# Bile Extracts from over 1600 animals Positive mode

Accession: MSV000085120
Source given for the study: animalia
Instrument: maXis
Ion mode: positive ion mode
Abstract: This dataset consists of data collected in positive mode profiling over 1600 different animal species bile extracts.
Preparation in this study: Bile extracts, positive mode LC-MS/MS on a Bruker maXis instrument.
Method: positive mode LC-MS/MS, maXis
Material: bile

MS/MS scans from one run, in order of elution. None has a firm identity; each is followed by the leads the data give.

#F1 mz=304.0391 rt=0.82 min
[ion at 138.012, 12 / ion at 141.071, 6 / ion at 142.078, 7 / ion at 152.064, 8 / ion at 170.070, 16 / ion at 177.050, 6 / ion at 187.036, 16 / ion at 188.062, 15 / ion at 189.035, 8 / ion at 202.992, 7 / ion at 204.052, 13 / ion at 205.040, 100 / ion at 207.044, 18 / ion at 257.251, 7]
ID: Reads as calcium adduct ion (CaC17H12O3+).

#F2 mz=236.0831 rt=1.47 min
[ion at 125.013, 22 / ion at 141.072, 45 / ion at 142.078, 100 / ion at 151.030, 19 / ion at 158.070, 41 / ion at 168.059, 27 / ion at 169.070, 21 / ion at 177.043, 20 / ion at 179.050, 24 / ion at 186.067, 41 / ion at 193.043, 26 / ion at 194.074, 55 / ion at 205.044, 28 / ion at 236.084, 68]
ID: Ion C13H15ClNO+, likely [M+H]+ of C13H14ClNO; structure open.

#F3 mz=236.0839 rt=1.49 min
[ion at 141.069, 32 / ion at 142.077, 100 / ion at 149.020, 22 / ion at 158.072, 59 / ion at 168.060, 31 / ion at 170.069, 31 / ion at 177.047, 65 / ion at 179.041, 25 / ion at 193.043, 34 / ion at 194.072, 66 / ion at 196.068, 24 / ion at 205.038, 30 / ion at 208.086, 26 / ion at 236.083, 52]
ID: The ion is C13H15ClNO+. A better scan would help confirm this.

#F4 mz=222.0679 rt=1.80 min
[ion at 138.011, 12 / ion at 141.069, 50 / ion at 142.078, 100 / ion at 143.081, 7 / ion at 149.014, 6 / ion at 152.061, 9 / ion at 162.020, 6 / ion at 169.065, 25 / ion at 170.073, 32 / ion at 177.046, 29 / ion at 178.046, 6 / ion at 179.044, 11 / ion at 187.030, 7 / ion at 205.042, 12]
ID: [M+H]+ of C12H12ClNO; best candidate, uncertain: Dehydronorketamine, NC1(c2ccccc2Cl)CCC=CC1=O. Class: Benzene and substituted derivatives.
Peaks: 141.069 C11H9+ loss of CH4ClNO; 149.014 C9H6Cl+ loss of C3H7NO; 177.046 C11H10Cl+ loss of CH3NO; 187.030 C12H8Cl+ loss of H2O + NH3; 205.042 C12H10ClO+ loss of NH3
Ranked candidates for C12H12ClNO [M+H]+: Dehydronorketamine, NC1(c2ccccc2Cl)CCC=CC1=O (0.63); not listed (0.37)

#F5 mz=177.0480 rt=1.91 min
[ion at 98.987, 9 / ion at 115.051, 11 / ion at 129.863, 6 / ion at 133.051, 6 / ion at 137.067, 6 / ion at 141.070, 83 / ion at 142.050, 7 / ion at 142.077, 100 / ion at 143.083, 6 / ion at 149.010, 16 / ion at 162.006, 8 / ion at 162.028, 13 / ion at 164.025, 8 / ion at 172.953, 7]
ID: By mass alone: 141.070 C11H9+. No formula scored well. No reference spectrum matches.

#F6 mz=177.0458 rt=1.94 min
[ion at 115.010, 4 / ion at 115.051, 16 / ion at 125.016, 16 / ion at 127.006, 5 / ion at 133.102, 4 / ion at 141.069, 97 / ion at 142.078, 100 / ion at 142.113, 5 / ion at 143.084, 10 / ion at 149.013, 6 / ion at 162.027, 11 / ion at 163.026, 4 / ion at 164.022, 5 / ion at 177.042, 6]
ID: Best ion formula, uncertain: C11H10Cl+. Possibly formed in the source.
Peaks: 125.016 C7H6Cl+ loss of C4H4; 141.069 C11H9+ loss of HCl

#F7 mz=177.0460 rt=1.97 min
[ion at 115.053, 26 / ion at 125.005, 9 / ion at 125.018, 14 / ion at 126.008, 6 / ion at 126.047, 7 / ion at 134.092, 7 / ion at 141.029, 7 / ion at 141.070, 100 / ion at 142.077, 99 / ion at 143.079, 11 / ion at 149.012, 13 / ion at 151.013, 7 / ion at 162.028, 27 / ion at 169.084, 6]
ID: Best ion formula, uncertain: C11H10Cl+. Possibly formed in the source.
Peaks: 115.053 C9H7+ loss of C2H3Cl; 141.070 C11H9+ loss of HCl

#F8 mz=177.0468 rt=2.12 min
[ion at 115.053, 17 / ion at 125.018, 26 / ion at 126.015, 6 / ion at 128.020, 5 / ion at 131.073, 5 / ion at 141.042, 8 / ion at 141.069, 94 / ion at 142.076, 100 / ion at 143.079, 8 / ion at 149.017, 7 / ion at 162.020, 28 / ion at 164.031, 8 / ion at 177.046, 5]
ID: Tentative formulas, best first: C11H10Cl+ 0.39. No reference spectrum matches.
